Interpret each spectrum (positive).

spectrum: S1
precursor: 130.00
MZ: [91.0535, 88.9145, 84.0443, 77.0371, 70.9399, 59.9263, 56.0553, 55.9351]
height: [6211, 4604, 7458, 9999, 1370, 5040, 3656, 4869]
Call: Reads as inorganic or metal-containing ion. This scan alone may not settle the call. (p = 0.78). Retention 6.9 min.

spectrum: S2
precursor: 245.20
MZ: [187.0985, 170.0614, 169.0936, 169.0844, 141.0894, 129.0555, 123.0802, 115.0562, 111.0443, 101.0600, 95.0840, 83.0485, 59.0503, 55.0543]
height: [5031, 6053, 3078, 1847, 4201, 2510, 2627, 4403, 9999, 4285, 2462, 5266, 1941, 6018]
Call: Reads as inorganic or metal-containing ion. This scan alone may not settle the call. (p = 0.78). Retention 6.9 min.

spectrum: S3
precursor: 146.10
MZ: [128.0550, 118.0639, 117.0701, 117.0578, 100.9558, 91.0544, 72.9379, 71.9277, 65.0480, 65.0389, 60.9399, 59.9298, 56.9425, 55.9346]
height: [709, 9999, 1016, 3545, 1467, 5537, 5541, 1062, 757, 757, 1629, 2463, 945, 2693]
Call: Reads as inorganic or metal-containing ion. This scan alone may not settle the call. (p = 0.78). Retention 6.9 min.

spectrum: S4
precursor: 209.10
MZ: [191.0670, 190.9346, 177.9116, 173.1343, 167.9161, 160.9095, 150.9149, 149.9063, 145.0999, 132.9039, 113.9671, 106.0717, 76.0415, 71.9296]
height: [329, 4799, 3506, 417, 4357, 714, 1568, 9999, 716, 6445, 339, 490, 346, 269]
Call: Reads as inorganic or metal-containing ion. (p = 0.80). Retention 6.9 min.

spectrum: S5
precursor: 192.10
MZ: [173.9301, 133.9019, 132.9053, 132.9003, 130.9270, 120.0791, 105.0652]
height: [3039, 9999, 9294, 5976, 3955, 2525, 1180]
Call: Reads as inorganic or metal-containing ion. This scan alone may not settle the call. (p = 0.78). Retention 6.9 min.

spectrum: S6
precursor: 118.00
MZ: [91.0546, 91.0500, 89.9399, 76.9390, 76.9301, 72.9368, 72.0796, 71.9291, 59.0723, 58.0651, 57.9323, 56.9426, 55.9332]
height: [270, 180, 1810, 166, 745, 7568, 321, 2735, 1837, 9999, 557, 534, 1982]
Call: Reads as inorganic or metal-containing ion. (p = 0.80). Retention 6.9 min.

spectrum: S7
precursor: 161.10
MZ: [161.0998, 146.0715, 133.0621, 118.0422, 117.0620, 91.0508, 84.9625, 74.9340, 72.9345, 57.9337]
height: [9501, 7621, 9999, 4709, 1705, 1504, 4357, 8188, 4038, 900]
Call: Reads as inorganic or metal-containing ion. This scan alone may not settle the call. (p = 0.78). Retention 6.9 min.

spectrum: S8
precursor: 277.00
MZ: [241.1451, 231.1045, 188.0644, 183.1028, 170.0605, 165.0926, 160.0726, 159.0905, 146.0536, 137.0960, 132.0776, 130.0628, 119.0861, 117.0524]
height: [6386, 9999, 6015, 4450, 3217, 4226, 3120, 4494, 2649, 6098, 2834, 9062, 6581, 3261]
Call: Reads as inorganic or metal-containing ion. This scan alone may not settle the call. (p = 0.78). Retention 6.9 min.

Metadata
Organism: Mus musculus
MS platform: ABI Sciex 5600 TripleTOF
This injection: treatment: none (chow diet); material: serum; genotype: Ahr knockout (Ahr-/-); chromatography: Reversed phase; ACQUITY UPLC BEH C18 (100 x 2.1mm,1.7um)
Title: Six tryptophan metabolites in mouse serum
